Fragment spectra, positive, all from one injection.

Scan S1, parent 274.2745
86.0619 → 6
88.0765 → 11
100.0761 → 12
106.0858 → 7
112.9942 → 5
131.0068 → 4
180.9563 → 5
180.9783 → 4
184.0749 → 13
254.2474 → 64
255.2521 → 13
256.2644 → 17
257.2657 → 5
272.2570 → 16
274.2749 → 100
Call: The ion is C16H36NO2+. A better scan would help confirm this. Retention 5.5 min.

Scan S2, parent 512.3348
86.0982 → 5
104.1082 → 32 "C5H14NO+"
124.9996 → 5 "C2H6O4P+"
184.0732 → 100 "C9H12O4+•"
185.0771 → 7
258.1140 → 5
494.3222 → 6
512.3356 → 22 "C24H51NO8P+ (precursor)"
Call: Tentatively the lipid LPC 16:0;O (C24H50NO8P, [M+H]+). Retention 5.5 min.

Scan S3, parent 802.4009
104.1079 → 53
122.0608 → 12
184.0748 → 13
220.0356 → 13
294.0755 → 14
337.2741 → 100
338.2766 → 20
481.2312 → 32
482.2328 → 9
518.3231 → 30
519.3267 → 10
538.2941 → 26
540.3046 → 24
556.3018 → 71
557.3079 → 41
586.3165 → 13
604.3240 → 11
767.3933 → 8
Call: Low-mass fragments fit 122.0608 C7H8NO+, 104.1079 C5H14NO+. Possible markers: 104.1079 (choline). Retention 6.1 min.

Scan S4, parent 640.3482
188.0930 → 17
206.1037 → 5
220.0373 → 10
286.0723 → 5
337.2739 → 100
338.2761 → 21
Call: The ion is C29H55NO12P+. Retention 6.2 min.

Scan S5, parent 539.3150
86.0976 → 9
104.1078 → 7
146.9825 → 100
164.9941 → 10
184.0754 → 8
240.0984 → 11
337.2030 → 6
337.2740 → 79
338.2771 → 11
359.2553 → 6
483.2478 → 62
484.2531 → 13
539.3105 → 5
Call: Low-mass fragments fit 104.1078 C5H14NO+, 86.0976 C5H12N+. Retention 6.3 min.

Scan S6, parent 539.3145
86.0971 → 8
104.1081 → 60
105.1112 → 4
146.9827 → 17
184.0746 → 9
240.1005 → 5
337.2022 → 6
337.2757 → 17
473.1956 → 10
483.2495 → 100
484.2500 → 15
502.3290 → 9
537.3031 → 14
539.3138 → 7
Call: Low-mass fragments fit 104.1081 C5H14NO+, 86.0971 C5H12N+. Possible markers: 104.1081 (choline). Retention 6.4 min.

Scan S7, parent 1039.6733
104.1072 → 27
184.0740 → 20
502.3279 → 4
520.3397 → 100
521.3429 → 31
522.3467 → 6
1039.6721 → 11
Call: Ion formula probably C52H101N2O14P2+. Some main peaks are unassigned, so the spectrum may be mixed. Retention 6.4 min.

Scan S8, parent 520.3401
86.0983 → 6
104.1083 → 24 "C5H14NO+"
125.0001 → 6 "C2H6O4P+"
146.9822 → 21
184.0739 → 100 "C5H15NO4P+"
185.0766 → 6
313.2736 → 17
459.2469 → 12
518.3229 → 5
520.3412 → 19 "C26H51NO7P+ (precursor)"
Call: Tentatively the lipid LPC 18:2 (C26H50NO7P, [M+H]+). Another ion of the same compound would help confirm this. Retention 6.5 min.

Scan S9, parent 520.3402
86.0976 → 5 "C5H12N+"
104.1077 → 26 "C5H14NO+"
125.0016 → 6
146.9819 → 6
184.0739 → 100 "C5H15NO4P+"
185.0775 → 6
313.2751 → 7 "C19H37O3+"
337.2724 → 4
520.3411 → 18 "C26H51NO7P+ (precursor)"
Call: Tentatively the lipid LPC 18:2 (C26H50NO7P, [M+H]+). Retention 6.5 min.

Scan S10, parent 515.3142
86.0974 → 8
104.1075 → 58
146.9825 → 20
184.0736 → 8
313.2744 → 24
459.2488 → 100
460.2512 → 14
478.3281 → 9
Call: Low-mass fragments fit 104.1075 C5H14NO+, 86.0974 C5H12N+. Possible markers: 104.1075 (choline). Retention 6.6 min.

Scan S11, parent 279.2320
67.0550 → 31 "C5H7+"
79.0556 → 14 "C6H7+"
81.0719 → 88
93.0724 → 12
95.0864 → 100 "C7H11+ (loss of C11H20O2)"
107.0869 → 12 "C8H11+ (loss of C10H20O2)"
109.1016 → 44 "C8H13+ (loss of C10H18O2)"
119.0833 → 9
121.1007 → 12
123.1174 → 19 "C9H15+ (loss of C9H16O2)"
131.0848 → 19
135.1168 → 19 "C10H15+ (loss of C8H16O2)"
137.1343 → 11
145.1026 → 16 "C11H13+ (loss of C7H18O2)"
149.1330 → 17 "C11H17+ (loss of C7H14O2)"
159.1179 → 10
173.1338 → 13
184.0758 → 12
Call: Probably FA 18:3, C18H30O2, as [M+H]+. Retention 6.6 min.

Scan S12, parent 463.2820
67.0579 → 6
81.0710 → 7 "C6H9+"
95.0877 → 9
98.9854 → 31 "H4O4P+"
107.0857 → 5 "C8H11+"
109.1021 → 7 "C8H13+"
121.1016 → 5 "C9H13+"
123.1191 → 6
127.0167 → 29 "C2H8O4P+"
147.1181 → 4 "C11H15+"
155.0106 → 60 "C3H8O5P+"
183.0420 → 54 "C5H12O5P+"
201.0500 → 16
263.2398 → 7
337.2740 → 100
338.2772 → 31
339.2774 → 4
Call: The ion is C23H44O7P+. Retention 7.3 min.

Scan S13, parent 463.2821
81.0714 → 9
95.0874 → 14
98.9851 → 35 "H4O4P+"
109.1014 → 16 "C8H13+"
116.9952 → 6
121.1012 → 6 "C9H13+"
123.1152 → 13
127.0160 → 37 "C2H8O4P+"
133.1022 → 5 "C10H13+"
135.1153 → 8
149.1337 → 5 "C11H17+"
155.0108 → 41 "C3H8O5P+"
163.1455 → 5
183.0429 → 54 "C5H12O5P+"
201.0541 → 22 "C5H14O6P+"
337.2732 → 100
338.2777 → 25
346.2697 → 5
Call: The ion is C23H44O7P+. Retention 7.3 min.

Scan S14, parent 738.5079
304.2650 → 48 "C20H34NO+"
305.2646 → 10
306.2801 → 100 "C20H36NO+"
307.2817 → 19
335.2565 → 5
337.2743 → 20 "C21H37O3+"
338.2785 → 5
Call: [M+H]+ of C41H72NO8P; a weak lead is CCC=CCC=CCC=CCCCCCCCC(=O)OCC(O)COP(=O)(O)OCCNC(=O)CCCCCCCC=CCC=CCCCCC or something close to it. Retention 9.4 min.
Possible structures for C41H72NO8P [M+H]+ (probability): CCC=CCC=CCC=CCCCCCCCC(=O)OCC(O)COP(=O)(O)OCCNC(=O)CCCCCCCC=CCC=CCCCCC, p=51%; not listed, p=49%

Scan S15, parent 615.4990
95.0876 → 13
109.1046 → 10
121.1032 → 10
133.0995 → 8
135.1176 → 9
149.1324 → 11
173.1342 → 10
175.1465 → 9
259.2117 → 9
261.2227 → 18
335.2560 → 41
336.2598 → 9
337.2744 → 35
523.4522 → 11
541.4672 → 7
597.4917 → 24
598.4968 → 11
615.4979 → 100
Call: Losses from the precursor: H2O to 597.4917. Low-mass fragments fit 173.1342 C13H17+, 135.1176 C10H15+. Retention 9.5 min.

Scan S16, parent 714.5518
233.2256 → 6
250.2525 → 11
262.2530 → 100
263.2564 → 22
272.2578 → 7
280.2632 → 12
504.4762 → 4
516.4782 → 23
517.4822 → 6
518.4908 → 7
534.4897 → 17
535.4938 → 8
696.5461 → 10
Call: The ion is C40H76NO9+. A better scan would help confirm this. Retention 9.6 min.

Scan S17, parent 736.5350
184.0730 → 3
304.2634 → 60 "C18H35NNaO+"
305.2674 → 12
306.2781 → 10 "C18H37NNaO+"
337.2715 → 3
736.5359 → 100 "C40H75NNaO9+ (precursor)"
Call: Probably HexCer 34:2;O3, C40H75NO9, as [M+Na]+. Another ion of the same compound would help confirm this. Retention 9.6 min.

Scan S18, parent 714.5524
233.2255 → 5
245.2272 → 5 "C18H29+"
250.2532 → 12 "C17H32N+"
262.2535 → 100 "C18H32N+"
263.2557 → 22
272.2586 → 6
280.2646 → 10 "C18H34NO+"
504.4767 → 7
516.4788 → 23 "C34H62NO2+ (loss of C6H14O7)"
517.4803 → 8
518.4921 → 6
534.4875 → 19
535.4935 → 6
696.5403 → 6
Call: C40H76NO9+; most likely C40H75NO9 as [M+H]+. No structure assigned. A better scan would help confirm this. Retention 9.6 min.

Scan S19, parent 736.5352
304.2633 → 38 "C18H35NNaO+"
305.2683 → 9
306.2786 → 7 "C18H37NNaO+"
337.2721 → 2 "C19H38NaO3+"
736.5336 → 100 "C40H75NNaO9+ (precursor)"
Call: Tentatively the lipid HexCer 34:2;O3 (C40H75NO9, [M+Na]+). Another ion of the same compound would help confirm this. Retention 9.6 min.

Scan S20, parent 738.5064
304.2070 → 4 "C22H26N+"
304.2643 → 100 "C20H34NO+"
305.2672 → 31
306.2783 → 16
337.2749 → 7 "C21H37O3+"
736.5336 → 11
Call: [M+H]+ of C41H72NO8P; a weak lead is LNAPE 36:5|LNAPE 18:2/N-18:3, CCC=CCC=CCC=CCCCCCCCC(=O)NCCOP(=O)(O)OCC(O)COC(=O)CCCCCCCC=CCC=CCCCCC or something close to it. Retention 9.6 min.
Possible structures for C41H72NO8P [M+H]+ (probability): LNAPE 36:5|LNAPE 18:2/N-18:3, CCC=CCC=CCC=CCCCCCCCC(=O)NCCOP(=O)(O)OCC(O)COC(=O)CCCCCCCC=CCC=CCCCCC, p=64%; not listed, p=36%

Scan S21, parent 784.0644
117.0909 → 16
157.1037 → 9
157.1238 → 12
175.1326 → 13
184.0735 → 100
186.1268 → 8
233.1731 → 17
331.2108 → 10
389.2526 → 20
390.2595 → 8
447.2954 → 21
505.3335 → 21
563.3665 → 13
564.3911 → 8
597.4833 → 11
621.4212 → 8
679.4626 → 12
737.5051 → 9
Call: Low-mass fragments fit 157.1238 C9H17O2+. Retention 9.7 min.

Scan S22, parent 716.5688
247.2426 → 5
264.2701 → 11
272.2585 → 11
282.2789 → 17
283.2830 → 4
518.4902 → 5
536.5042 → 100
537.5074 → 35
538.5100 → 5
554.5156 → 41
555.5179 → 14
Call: The ion is C40H78NO9+. Retention 9.7 min.

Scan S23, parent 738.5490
304.2633 → 13 "C18H35NNaO+"
305.2683 → 5
306.2781 → 3 "C18H37NNaO+"
307.2876 → 1
507.4228 → 1
597.4902 → 4
598.4883 → 2 "C38H64NO4+ (loss of C2H13NaO5)"
738.5496 → 100 "C40H77NNaO9+ (precursor)"
Call: Tentatively the lipid HexCer 34:1;O3 (C40H77NO9, [M+Na]+). Another ion of the same compound would help confirm this. Retention 9.7 min.

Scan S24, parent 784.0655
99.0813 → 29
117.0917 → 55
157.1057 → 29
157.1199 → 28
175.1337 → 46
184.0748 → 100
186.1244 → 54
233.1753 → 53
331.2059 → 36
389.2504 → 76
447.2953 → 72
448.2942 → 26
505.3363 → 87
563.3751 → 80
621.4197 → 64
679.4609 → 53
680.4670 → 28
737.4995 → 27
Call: Low-mass fragments fit 117.0917 C6H13O2+, 99.0813 C6H11O+. Retention 9.7 min.

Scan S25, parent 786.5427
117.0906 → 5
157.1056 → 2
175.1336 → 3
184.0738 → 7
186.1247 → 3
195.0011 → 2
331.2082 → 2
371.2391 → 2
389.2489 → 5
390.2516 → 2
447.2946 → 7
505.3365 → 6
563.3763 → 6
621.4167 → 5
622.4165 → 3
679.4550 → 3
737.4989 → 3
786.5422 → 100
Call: Unassigned. Retention 9.8 min.

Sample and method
Source given for the study: food metagenome
Instrument: maXis
Preparation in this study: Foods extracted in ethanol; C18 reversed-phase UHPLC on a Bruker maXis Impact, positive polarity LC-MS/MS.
Dose: 10x dilution
Material: food
Extract: ethanol
Method: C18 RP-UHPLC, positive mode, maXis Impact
Title: FOOD Project - Plate 1
